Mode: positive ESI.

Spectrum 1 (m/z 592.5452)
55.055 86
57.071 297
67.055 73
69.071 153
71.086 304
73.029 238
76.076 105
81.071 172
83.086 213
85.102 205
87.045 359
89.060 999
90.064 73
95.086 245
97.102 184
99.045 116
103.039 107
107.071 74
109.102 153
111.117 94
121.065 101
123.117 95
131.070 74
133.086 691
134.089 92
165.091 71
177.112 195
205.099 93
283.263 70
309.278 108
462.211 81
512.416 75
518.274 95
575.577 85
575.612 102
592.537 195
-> Fragments with one fitting formula: 111.117 C8H15+, 109.102 C8H13+, 107.071 C4H11O3+, 103.039 C4H7O3+, 99.045 C5H7O2+, 97.102 C7H13+, 95.086 C7H11+, 89.060 C4H9O2+, 87.045 C4H7O2+, 85.102 C6H13+, 83.086 C6H11+, 81.071 C6H9+, 76.076 C3H10NO+, 73.029 C3H5O2+, 71.086 C5H11+, 69.071 C5H9+, 67.055 C5H7+. Formula: undetermined. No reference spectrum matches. CE 25.

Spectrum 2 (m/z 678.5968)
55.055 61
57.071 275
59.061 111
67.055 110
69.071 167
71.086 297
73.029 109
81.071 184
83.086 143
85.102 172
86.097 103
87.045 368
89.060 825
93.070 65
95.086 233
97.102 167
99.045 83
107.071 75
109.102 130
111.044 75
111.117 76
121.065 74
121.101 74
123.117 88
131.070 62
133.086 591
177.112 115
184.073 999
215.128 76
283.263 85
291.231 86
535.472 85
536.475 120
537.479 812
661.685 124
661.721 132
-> Fragments with one fitting formula: 111.117 C8H15+, 111.044 C6H7O2+, 109.102 C8H13+, 107.071 C4H11O3+, 99.045 C5H7O2+, 97.102 C7H13+, 95.086 C7H11+, 93.070 C7H9+, 89.060 C4H9O2+, 87.045 C4H7O2+, 86.097 C5H12N+, 85.102 C6H13+, 83.086 C6H11+, 81.071 C6H9+, 73.029 C3H5O2+, 71.086 C5H11+, 69.071 C5H9+, 67.055 C5H7+. Formula: undetermined. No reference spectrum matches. CE 25.

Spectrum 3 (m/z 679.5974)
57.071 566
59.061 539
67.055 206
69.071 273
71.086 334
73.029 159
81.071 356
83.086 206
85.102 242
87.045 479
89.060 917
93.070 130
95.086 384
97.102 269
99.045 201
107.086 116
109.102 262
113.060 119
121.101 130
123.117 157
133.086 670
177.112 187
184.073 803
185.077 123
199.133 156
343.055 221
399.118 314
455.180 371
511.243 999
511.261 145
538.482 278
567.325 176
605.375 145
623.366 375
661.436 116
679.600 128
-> Fragments with one fitting formula: 113.060 C6H9O2+, 109.102 C8H13+, 107.086 C8H11+, 99.045 C5H7O2+, 97.102 C7H13+, 95.086 C7H11+, 93.070 C7H9+, 89.060 C4H9O2+, 87.045 C4H7O2+, 85.102 C6H13+, 83.086 C6H11+, 81.071 C6H9+, 73.029 C3H5O2+, 71.086 C5H11+, 69.071 C5H9+, 67.055 C5H7+, 59.061 C2H7N2+. Formula: undetermined. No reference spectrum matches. CE 25.

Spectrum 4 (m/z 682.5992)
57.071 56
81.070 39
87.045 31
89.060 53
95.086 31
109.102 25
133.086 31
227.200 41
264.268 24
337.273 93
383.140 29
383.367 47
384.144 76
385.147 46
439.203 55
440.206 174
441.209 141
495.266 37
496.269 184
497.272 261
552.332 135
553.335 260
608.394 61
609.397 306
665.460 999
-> Fragments with one fitting formula: 89.060 C4H9O2+, 57.071 C4H9+. Formula: undetermined. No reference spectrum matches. CE 25.

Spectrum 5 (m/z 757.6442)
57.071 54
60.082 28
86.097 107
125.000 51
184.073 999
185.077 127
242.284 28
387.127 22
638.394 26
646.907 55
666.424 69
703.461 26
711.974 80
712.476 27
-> Fragments with one fitting formula: 86.097 C5H12N+, 57.071 C4H9+. Formula: undetermined. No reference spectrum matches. CE 25.

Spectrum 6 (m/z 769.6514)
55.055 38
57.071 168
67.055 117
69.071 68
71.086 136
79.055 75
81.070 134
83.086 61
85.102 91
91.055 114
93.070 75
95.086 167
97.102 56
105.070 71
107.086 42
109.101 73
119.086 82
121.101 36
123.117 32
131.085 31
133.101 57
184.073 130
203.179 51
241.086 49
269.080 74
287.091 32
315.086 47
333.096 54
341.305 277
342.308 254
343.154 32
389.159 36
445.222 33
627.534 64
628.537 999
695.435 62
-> Fragments with one fitting formula: 105.070 C8H9+, 97.102 C7H13+, 95.086 C7H11+, 93.070 C7H9+, 91.055 C7H7+, 85.102 C6H13+, 83.086 C6H11+, 81.070 C6H9+, 79.055 C6H7+, 71.086 C5H11+, 69.071 C5H9+, 67.055 C5H7+, 57.071 C4H9+. Formula: undetermined. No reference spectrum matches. CE 25.

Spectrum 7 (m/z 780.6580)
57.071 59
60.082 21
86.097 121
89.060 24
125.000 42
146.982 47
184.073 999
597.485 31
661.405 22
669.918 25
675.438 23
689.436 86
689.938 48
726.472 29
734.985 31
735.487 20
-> Fragments with one fitting formula: 86.097 C5H12N+, 57.071 C4H9+. Formula: undetermined. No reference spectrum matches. CE 25.

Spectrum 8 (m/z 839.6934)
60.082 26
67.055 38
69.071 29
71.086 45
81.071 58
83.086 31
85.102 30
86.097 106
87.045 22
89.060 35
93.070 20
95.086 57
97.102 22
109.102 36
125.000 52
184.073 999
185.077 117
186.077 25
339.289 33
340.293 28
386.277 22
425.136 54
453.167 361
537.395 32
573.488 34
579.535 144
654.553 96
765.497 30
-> Fragments with one fitting formula: 95.086 C7H11+, 86.097 C5H12N+, 81.071 C6H9+. Formula: undetermined. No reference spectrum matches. CE 25.

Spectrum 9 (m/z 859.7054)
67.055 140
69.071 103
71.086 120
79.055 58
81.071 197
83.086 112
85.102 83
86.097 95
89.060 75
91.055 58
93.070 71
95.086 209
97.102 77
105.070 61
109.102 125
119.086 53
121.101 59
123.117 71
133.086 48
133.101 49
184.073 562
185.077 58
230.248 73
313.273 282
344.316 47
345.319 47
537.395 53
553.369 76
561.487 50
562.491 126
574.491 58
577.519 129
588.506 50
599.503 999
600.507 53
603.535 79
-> Fragments with one fitting formula: 109.102 C8H13+, 105.070 C8H9+, 97.102 C7H13+, 95.086 C7H11+, 93.070 C7H9+, 91.055 C7H7+, 89.060 C4H9O2+, 86.097 C5H12N+, 85.102 C6H13+, 83.086 C6H11+, 81.071 C6H9+, 79.055 C6H7+, 71.086 C5H11+, 69.071 C5H9+, 67.055 C5H7+. Formula: undetermined. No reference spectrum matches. CE 25.

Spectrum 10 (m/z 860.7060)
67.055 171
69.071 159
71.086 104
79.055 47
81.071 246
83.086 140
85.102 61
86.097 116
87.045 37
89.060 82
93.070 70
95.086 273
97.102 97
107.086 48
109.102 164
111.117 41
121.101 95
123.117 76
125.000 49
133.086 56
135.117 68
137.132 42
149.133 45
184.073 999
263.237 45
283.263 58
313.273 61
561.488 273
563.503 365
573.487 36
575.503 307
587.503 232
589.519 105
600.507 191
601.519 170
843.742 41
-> Fragments with one fitting formula: 109.102 C8H13+, 97.102 C7H13+, 95.086 C7H11+, 93.070 C7H9+, 89.060 C4H9O2+, 86.097 C5H12N+, 85.102 C6H13+, 83.086 C6H11+, 81.071 C6H9+, 71.086 C5H11+, 69.071 C5H9+, 67.055 C5H7+. Formula: undetermined. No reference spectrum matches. CE 25.

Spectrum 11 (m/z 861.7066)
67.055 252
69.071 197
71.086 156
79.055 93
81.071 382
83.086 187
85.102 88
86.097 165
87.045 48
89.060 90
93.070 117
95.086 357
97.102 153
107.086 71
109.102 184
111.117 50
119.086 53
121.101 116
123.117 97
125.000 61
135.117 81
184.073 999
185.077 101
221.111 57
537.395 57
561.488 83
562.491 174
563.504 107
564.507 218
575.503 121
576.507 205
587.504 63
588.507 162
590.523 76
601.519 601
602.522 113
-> Fragments with one fitting formula: 111.117 C8H15+, 109.102 C8H13+, 107.086 C8H11+, 97.102 C7H13+, 95.086 C7H11+, 93.070 C7H9+, 89.060 C4H9O2+, 86.097 C5H12N+, 85.102 C6H13+, 83.086 C6H11+, 81.071 C6H9+, 79.055 C6H7+, 71.086 C5H11+, 69.071 C5H9+, 67.055 C5H7+. Formula: undetermined. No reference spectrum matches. CE 25.

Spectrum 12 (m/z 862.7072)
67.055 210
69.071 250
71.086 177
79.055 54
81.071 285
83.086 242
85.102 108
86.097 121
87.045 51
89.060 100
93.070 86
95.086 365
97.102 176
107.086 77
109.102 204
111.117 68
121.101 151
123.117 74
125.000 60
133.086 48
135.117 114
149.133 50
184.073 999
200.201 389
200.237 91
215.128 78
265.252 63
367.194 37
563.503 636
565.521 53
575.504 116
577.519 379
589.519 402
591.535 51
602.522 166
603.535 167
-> Fragments with one fitting formula: 111.117 C8H15+, 109.102 C8H13+, 107.086 C8H11+, 97.102 C7H13+, 95.086 C7H11+, 93.070 C7H9+, 89.060 C4H9O2+, 87.045 C4H7O2+, 86.097 C5H12N+, 85.102 C6H13+, 83.086 C6H11+, 81.071 C6H9+, 79.055 C6H7+, 71.086 C5H11+, 69.071 C5H9+, 67.055 C5H7+. Formula: undetermined. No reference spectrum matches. CE 25.

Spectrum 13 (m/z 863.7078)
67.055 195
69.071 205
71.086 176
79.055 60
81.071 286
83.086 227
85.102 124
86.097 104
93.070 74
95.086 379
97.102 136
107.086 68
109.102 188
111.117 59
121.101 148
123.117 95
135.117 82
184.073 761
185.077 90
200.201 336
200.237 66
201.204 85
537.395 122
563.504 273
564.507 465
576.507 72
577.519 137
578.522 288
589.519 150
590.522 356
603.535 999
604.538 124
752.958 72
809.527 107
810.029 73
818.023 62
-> Fragments with one fitting formula: 111.117 C8H15+, 109.102 C8H13+, 107.086 C8H11+, 97.102 C7H13+, 95.086 C7H11+, 93.070 C7H9+, 86.097 C5H12N+, 85.102 C6H13+, 83.086 C6H11+, 81.071 C6H9+, 79.055 C6H7+, 71.086 C5H11+, 69.071 C5H9+, 67.055 C5H7+. Formula: undetermined. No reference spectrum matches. CE 25.

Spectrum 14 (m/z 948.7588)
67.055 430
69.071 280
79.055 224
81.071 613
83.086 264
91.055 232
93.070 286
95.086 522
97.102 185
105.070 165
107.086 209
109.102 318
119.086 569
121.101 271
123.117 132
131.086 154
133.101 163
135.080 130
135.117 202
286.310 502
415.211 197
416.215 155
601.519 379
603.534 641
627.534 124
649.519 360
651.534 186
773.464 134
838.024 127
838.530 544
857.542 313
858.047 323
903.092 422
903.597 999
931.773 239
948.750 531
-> Fragments with one fitting formula: 109.102 C8H13+, 107.086 C8H11+, 105.070 C8H9+, 97.102 C7H13+, 95.086 C7H11+, 93.070 C7H9+, 91.055 C7H7+, 83.086 C6H11+, 81.071 C6H9+, 79.055 C6H7+, 69.071 C5H9+, 67.055 C5H7+. Formula: undetermined. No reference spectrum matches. CE 25.

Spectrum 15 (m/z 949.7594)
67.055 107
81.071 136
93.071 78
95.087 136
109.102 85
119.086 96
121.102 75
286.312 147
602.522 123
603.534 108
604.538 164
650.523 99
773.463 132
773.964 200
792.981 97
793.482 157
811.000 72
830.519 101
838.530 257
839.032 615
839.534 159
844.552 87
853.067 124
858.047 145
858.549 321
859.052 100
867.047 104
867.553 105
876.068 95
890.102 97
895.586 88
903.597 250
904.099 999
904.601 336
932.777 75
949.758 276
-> Fragments with one fitting formula: 119.086 C9H11+, 109.102 C8H13+, 95.087 C7H11+, 93.071 C7H9+. Formula: undetermined. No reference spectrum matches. CE 25.

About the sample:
Source: Mus musculus
Mass spectrometer: Thermo Q Exactive Plus Orbitrap
Sample: dose: 100 mg/kg body weight weekly; material: liver; time: 12 weeks; treatment: 50 nm polystyrene nanoplastic; condition: 50 nm; chromatography: None (Direct infusion)
Dataset: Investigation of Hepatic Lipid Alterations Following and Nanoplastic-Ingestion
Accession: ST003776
